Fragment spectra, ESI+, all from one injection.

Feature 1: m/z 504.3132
69.0702|28 (C5H9+)
81.0701|77 (C6H9+)
83.0857|30 (C6H11+)
86.0967|33 (C5H12N+)
93.0701|28 (C7H9+)
95.0857|87 (C7H11+)
107.0859|60 (C8H11+)
109.1015|79 (C8H13+)
119.0859|50 (C9H11+)
121.1016|66 (C9H13+)
123.1173|32 (C9H15+)
126.0224|48 (C2H8NO3S+)
131.0862|27 (C10H11+)
133.1015|47 (C10H13+)
135.1174|48 (C10H15+)
147.1175|47 (C11H15+)
148.0044|127 (C2H7NNaO3S+)
149.1329|43 (C11H17+)
157.1014|27 (C12H13+)
159.1170|45 (C12H15+)
161.1327|48 (C12H17+)
173.1328|30 (C13H17+)
175.1485|36 (C13H19+)
187.1125|30 (C13H15O+)
201.1648|35 (C15H21+)
355.2639|46
459.3476|43
504.3126|1000 (precursor)
Result: Tentatively CSCCNC(=O)CCC(C)C1CCC2C3C(O)CC4CC(O)CCC4(C)C3CC(O)C12C or a related isomer (C27H47NO4S, [M+Na]+). This ion alone may not settle the call. RT = 262 s

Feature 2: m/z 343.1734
81.0701|130 (C6H9+)
93.0701|81 (C7H9+)
95.0857|167 (C7H11+)
105.0703|72 (C8H9+)
107.0858|338 (C8H11+)
109.1015|157 (C8H13+)
121.1015|124 (C9H13+)
125.0967|110 (C8H13O+)
129.0703|214 (C10H9+)
133.1018|226 (C10H13+)
135.1174|138 (C10H15+)
143.0860|113 (C11H11+)
147.1175|109 (C11H15+ (C10H12O2S lost))
177.0738|723 (C11H13S+ (C10H14O2 lost))
178.0773|96
191.0894|110 (C12H15S+ (C9H12O2 lost))
193.1023|161 (C15H13+ (C6H14O2S lost))
195.1181|75 (C15H15+ (C6H12O2S lost))
202.0848|153
207.1174|119 (C16H15+ (C5H12O2S lost))
235.1487|169 (C18H19+ (C3H8O2S lost))
240.2325|998
241.2362|167
249.1641|492 (C19H21+ (C2H6O2S lost))
250.1706|171
297.1675|579 (C20H25S+ (CH2O2 lost))
298.1709|176
343.1731|1000 (precursor)
Result: Tentative composition C21H27O2S+. RT = 255 s

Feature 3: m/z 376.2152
67.0547|111 (C5H7+)
69.0703|58 (C5H9+)
81.0701|205 (C6H9+)
83.0858|73 (C6H11+)
93.0700|47 (C7H9+)
95.0857|180 (C7H11+)
97.1014|42 (C7H13+)
107.0858|71 (C8H11+)
109.1015|171 (C8H13+)
119.0860|32
121.1016|116 (C9H13+)
123.1173|115 (C9H15+)
126.0225|410 (C2H8NO3S+)
133.1017|35
135.1174|76 (C10H15+)
147.1174|33
149.1329|35
211.1123|47 (C15H15O+ (C3H19NO4S lost))
223.2059|34
251.2010|1000 (C16H27O2+ (C2H7NO3S lost))
252.2043|187
267.1747|189
269.2117|33
313.1806|48
315.1785|36
357.2702|166
361.1834|51
376.2159|118 (precursor)
Result: A weak lead: FA 16:2;O amide of taurine, C18H33NO5S, [M+H]+. RT = 253 s

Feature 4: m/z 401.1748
67.0546|270 (C5H7+)
69.0703|202 (C5H9+)
79.0545|256 (C6H7+)
81.0702|461 (C6H9+)
91.0543|229 (C7H7+)
93.0701|360 (C7H9+)
95.0857|399 (C7H11+)
105.0702|178 (C8H9+)
107.0857|350 (C8H11+)
109.1015|399 (C8H13+)
119.0860|195 (C9H11+)
121.1017|346 (C9H13+)
123.1171|329 (C9H15+)
126.0224|813
131.0862|206 (C10H11+)
133.1018|272 (C10H13+)
135.1174|307 (C10H15+)
145.1018|159 (C11H13+)
147.1173|207 (C11H15+)
149.0966|165 (C10H13O+)
159.1171|233 (C12H15+)
165.0913|242 (C10H13O2+)
267.1753|267
275.2013|349 (C18H27O2+ (C3H3NaO2S lost))
276.2039|188
383.1654|1000 (C21H28NaO3S+ (H2O lost))
384.1684|274
401.1763|911 (precursor)
Result: Ion C21H30NaO4S+, likely [M+Na]+ of C21H30O4S; structure open. This ion alone may not settle the call. RT = 255 s

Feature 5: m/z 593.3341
124.0761|112 (C7H10NO+)
180.1023|1000 (C10H14NO2+)
181.1057|102
303.1707|390 (C17H23N2O3+)
304.1741|76
343.1656|31
344.1728|33
468.2498|27
Result: Tentatively Urobilinogen, CCC1=C(C)C(Cc2[nH]c(Cc3[nH]c(CC4NC(=O)C(C)=C4CC)c(C)c3CCC(=O)O)c(CCC(=O)O)c2C)NC1=O (C33H44N4O6, [M+H]+). Class: Tetrapyrroles and derivatives. RT = 264 s.
Ranked candidates for C33H44N4O6 [M+H]+: Urobilinogen, CCC1=C(C)C(Cc2[nH]c(Cc3[nH]c(CC4NC(=O)C(C)=C4CC)c(C)c3CCC(=O)O)c(CCC(=O)O)c2C)NC1=O: 0.65 | CCC1=C(C)C(Cc2[nH]c(Cc3[nH]c(CC4NC(=O)C(CC)=C4C)c(C)c3CCC(=O)O)c(CCC(=O)O)c2C)NC1=O: 0.06 | not listed: 0.29

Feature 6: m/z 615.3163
146.0581|113 (C7H9NNaO+)
148.0737|26
184.0739|25
188.0688|42 (C9H11NNaO2+)
190.0845|43 (C9H13NNaO2+)
202.0847|854 (C10H13NNaO2+)
203.0881|79
281.1627|41
313.1526|1000
314.1560|158
315.1690|54 (C16H24N2NaO3+)
325.1526|338
326.1560|58
615.3159|54 (precursor)
Result: Likely Urobilinogen, CCC1=C(C)C(Cc2[nH]c(Cc3[nH]c(CC4NC(=O)C(C)=C4CC)c(C)c3CCC(=O)O)c(CCC(=O)O)c2C)NC1=O (C33H44N4O6, [M+Na]+). Class: Tetrapyrroles and derivatives. RT = 265 s.
Ranked candidates for C33H44N4O6 [M+Na]+: Urobilinogen, CCC1=C(C)C(Cc2[nH]c(Cc3[nH]c(CC4NC(=O)C(C)=C4CC)c(C)c3CCC(=O)O)c(CCC(=O)O)c2C)NC1=O: 0.73 | CCC1=C(C)C(Cc2[nH]c(Cc3[nH]c(CC4NC(=O)C(CC)=C4C)c(C)c3CCC(=O)O)c(CCC(=O)O)c2C)NC1=O: 0.08 | not listed: 0.19

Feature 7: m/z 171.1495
55.0548|57 (C4H7+ (C5H12N2O lost))
72.0448|585 (C3H6NO+ (C6H13N lost))
72.9375|62
74.0240|52
83.0858|131 (C6H11+ (C3H8N2O lost))
84.0446|332 (C4H6NO+ (C5H13N lost))
86.0966|708 (C5H12N+ (C4H7NO lost))
88.9528|211
89.0711|883 (C3H9N2O+ (C6H10 lost))
89.9400|60
90.0745|34
106.9634|37
107.9506|61
109.1015|60 (C8H13+ (CH6N2O lost))
122.0197|133
125.9615|97
126.0918|42 (C7H12NO+ (C2H7N lost))
130.0505|461
130.0867|65
130.9670|238
131.9303|35
132.0041|38
132.1025|213
147.9698|42
148.9774|427
149.9407|54
150.0146|217
171.1496|1000 (precursor)
Result: Ion C9H19N2O+, likely [M+H]+ of C9H18N2O; structure open. A better scan would help confirm this. RT = 257 s

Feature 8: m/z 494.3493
74.0604|184 (C3H8NO+)
75.0267|57
81.0702|133 (C6H9+)
95.0857|95 (C7H11+)
102.0552|265 (C4H8NO2+)
107.0858|94 (C8H11+)
109.1016|88 (C8H13+)
119.0860|75 (C9H11+)
120.0660|1000 (C4H10NO3+)
121.1015|78 (C9H13+)
133.1020|53 (C10H13+)
135.1174|102 (C10H15+)
147.1176|60 (C11H15+)
149.0965|69 (C10H13O+)
159.1171|70 (C12H15+)
161.1326|72 (C12H17+)
165.0914|135 (C10H13O2+)
184.0740|61
211.1487|72 (C16H19+)
215.1798|88 (C16H23+)
225.1643|57 (C17H21+)
229.1591|80 (C16H21O+)
321.2579|165
322.2615|67
339.2686|273
340.2723|68
458.3275|422 (C28H44NO4+ (2 H2O lost))
459.3309|133
Result: [M+H]+ of C28H47NO6; probably Thr-UDCA, CC(O)C(NC(=O)CCC(C)C1CCC2C3C(O)CC4CC(O)CCC4(C)C3CCC12C)C(=O)O or a near isomer. Class: Steroids and steroid derivatives. RT = 262 s

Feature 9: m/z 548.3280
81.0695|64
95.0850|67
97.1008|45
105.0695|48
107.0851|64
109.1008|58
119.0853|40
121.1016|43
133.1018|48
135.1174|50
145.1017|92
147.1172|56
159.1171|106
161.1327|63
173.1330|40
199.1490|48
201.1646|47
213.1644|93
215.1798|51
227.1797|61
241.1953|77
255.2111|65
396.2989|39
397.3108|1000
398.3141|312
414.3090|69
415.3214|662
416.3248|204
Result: Ion C27H50NO8S+, likely [M+NH4]+ of C27H46O8S; structure open. RT = 258 s

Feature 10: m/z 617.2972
59.0497|26
106.0654|25
117.0550|27
148.0043|66
148.0762|1000 (C9H10NO+)
149.0793|93
166.0867|429 (C9H12NO2+)
167.0900|53
180.1030|24
241.1341|22
273.1603|71 (C16H21N2O2+)
283.1442|49 (C17H19N2O2+)
291.1707|62 (C16H23N2O3+)
299.1401|26
301.1552|197 (C17H21N2O3+)
302.1586|39
Result: Tentative composition C34H41N4O7+. A better scan would help confirm this. RT = 253 s

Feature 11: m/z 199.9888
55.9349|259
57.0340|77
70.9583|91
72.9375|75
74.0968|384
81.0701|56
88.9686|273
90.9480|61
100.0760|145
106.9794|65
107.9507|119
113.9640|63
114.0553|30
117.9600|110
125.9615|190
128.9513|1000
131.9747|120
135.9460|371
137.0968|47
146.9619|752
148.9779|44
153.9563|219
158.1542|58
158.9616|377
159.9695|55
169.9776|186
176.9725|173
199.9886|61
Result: Reads as iron adduct ion (FeC5H8N2O3+). RT = 257 s

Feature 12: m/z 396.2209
81.0701|40
95.0857|47 (C7H11+)
105.0371|27
107.0858|31
145.1016|44 (C11H13+)
159.1170|30
173.0965|32
187.1124|30
209.1332|124 (C16H17+ (C5H17NO4S lost))
211.1124|220 (C15H15O+ (C6H19NO3S lost))
211.1487|29
212.1158|32
227.1433|33
245.1539|27
249.1640|96 (C19H21+ (C2H13NO4S lost))
267.1747|1000 (C19H23O+ (C2H11NO3S lost))
268.1781|209
272.1284|41
295.1700|27
297.1670|70 (C20H25S+ (CH9NO4 lost))
313.1802|235 (C20H25O3+ (CH9NOS lost))
314.1833|57
315.1780|180 (C20H27OS+ (CH7NO3 lost))
316.1817|41
343.1730|62 (C21H27O2S+ (2 H2O + NH3 lost))
355.2637|44
361.1836|386 (C21H29O3S+ (H2O + NH3 lost))
362.1870|104
Result: Ion C21H34NO4S+, likely [M+NH4]+ of C21H30O4S; structure open. RT = 255 s

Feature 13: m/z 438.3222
69.0703|69 (C5H9+)
81.0702|102 (C6H9+)
93.0700|73 (C7H9+)
95.0856|203 (C7H11+)
104.1072|176
107.0858|88 (C8H11+)
109.1016|144 (C8H13+)
121.1014|112 (C9H13+)
135.1174|93 (C10H15+)
136.1127|74
145.1018|110 (C11H13+)
147.1173|73 (C11H15+)
151.0758|69 (C9H11O2+)
159.1172|99 (C12H15+)
184.0741|187 (C9H12O4+•)
197.0816|247 (C10H13O4+)
203.1074|71 (C13H15O2+)
245.1544|86
287.1762|139
315.1703|274
335.2380|79 (C24H31O+ (CH13NO4 lost))
339.2326|131 (C23H31O2+ (C2H13NO3 lost))
353.2480|1000 (C24H33O2+ (CH11NO3 lost))
354.2517|315
357.2423|78 (C23H33O3+ (C2H11NO2 lost))
371.2587|813 (C24H35O3+ (CH9NO2 lost))
372.2621|264
389.2697|152 (C24H37O4+ (CH7NO lost))
Result: Ion C25H44NO5+, likely [M+NH4]+ of C25H40O5; structure open. RT = 264 s.
Ranked candidates for C25H40O5 [M+NH4]+: COC(=O)CCC(C)C1CCC2C3C(O)CC4CC(O)CCC4(C)C3CC(=O)C12C: 0.11 | not listed: 0.89

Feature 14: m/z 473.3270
69.0703|128 (C5H9+)
81.0702|281 (C6H9+)
85.0285|171 (C4H5O2+)
93.0701|114 (C7H9+)
95.0856|278 (C7H11+)
105.0701|118 (C8H9+)
107.0859|275 (C8H11+)
109.1015|234 (C8H13+)
119.0860|216 (C9H11+)
121.1016|255 (C9H13+)
131.0861|114 (C10H11+)
133.1015|161 (C10H13+)
135.1175|205 (C10H15+)
145.1017|157 (C11H13+)
147.1174|175 (C11H15+)
149.0965|463 (C10H13O+)
159.1169|135 (C12H15+)
161.1327|161 (C12H17+)
165.0914|266 (C10H13O2+)
173.1332|199 (C13H17+)
175.1485|173 (C13H19+)
185.1334|157 (C14H17+)
187.1489|173 (C14H19+)
199.1490|120 (C15H19+)
203.1077|129 (C13H15O2+)
431.2775|606
432.2806|1000
433.2831|148
Result: Ion C29H45O5+, likely [M+H]+ of C29H44O5; structure open. RT = 256 s

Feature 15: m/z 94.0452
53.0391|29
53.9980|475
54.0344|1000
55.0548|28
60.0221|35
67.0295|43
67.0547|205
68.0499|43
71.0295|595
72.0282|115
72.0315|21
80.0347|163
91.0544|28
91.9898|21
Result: No annotation. RT = 251 s

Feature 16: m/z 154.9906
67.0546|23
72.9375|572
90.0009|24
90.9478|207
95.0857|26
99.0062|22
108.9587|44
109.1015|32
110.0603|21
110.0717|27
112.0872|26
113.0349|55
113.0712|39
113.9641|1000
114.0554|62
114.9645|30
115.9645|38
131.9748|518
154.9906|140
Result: Reads as inorganic or metal-containing ion. RT = 265 s

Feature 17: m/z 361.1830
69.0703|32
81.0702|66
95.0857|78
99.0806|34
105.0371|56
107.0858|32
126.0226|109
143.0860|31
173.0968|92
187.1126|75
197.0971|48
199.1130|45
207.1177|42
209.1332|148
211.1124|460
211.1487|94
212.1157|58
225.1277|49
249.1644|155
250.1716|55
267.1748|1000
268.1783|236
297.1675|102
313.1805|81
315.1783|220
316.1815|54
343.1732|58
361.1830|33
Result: Losses from the precursor: CH2O2 to 315.1783, CH2O2 + H2O to 297.1675. Small ions: 95.0857 C7H11+, 81.0702 C6H9+. Tentative formulas, best first: C21H29O3S+ (82% of fragment height). RT = 254 s

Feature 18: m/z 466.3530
81.0701|68 (C6H9+)
93.0701|49 (C7H9+)
95.0856|67 (C7H11+)
97.1014|58 (C7H13+)
105.0704|54 (C8H9+)
107.0858|70 (C8H11+)
109.1016|80 (C8H13+)
121.1016|61 (C9H13+)
126.0224|51
133.1016|60 (C10H13+)
145.1017|78 (C11H13+)
147.1173|77 (C11H15+)
159.1170|112 (C12H15+)
161.1331|46 (C12H17+)
173.1328|44 (C13H17+)
269.1908|73
353.2484|49 (C24H33O2+ (C3H15NO3 lost))
355.2642|70 (C24H35O2+ (C3H13NO3 lost))
373.2746|61 (C24H37O3+ (C3H11NO2 lost))
377.2850|45 (C27H37O+ (H11NO4 lost))
395.2952|335 (C27H39O2+ (H9NO3 lost))
396.2985|129
408.2425|48
413.3055|1000 (C27H41O3+ (2 H2O + NH3 lost))
414.3089|341
445.2260|54
463.2385|52
466.3536|86 (precursor)
Result: Ion C27H48NO5+, likely [M+NH4]+ of C27H44O5; structure open. Class: Steroids and steroid derivatives. RT = 255 s.
Ranked candidates for C27H44O5 [M+NH4]+: 7beta,12alpha-Dihydroxy-3-oxo-5beta-cholestan-26-oic acid, CC(CCCC(C)C1CCC2C3C(O)CC4CC(=O)CCC4(C)C3CC(O)C12C)C(=O)O: 0.22 | CC(CCC(O)C(C)C(=O)O)C1CCC2C3C(O)C=C4CC(O)CCC4(C)C3CCC12C: 0.04 | C=CCC1C(O)C2C(CC(O)C3(C)C(C(C)CCC(=O)O)CCC23)C2(C)CCC(O)CC12: 0.04 | not listed: 0.70

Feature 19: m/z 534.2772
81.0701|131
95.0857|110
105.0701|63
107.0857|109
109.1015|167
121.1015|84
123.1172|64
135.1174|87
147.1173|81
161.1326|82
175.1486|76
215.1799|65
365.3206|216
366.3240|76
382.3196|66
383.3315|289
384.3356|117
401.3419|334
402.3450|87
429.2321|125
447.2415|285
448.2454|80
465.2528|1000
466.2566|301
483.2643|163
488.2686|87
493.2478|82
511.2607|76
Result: Small ions: 161.1326 C12H17+, 147.1173 C11H15+, 135.1174 C10H15+, 123.1172 C9H15+, 121.1015 C9H13+, 109.1015 C8H13+, 107.0857 C8H11+, 105.0701 C8H9+, 95.0857 C7H11+, 81.0701 C6H9+. RT = 252 s

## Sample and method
Sample origin: Mus musculus
MS platform: Q-Exactive
Material: feces
Dataset: assorted dataset
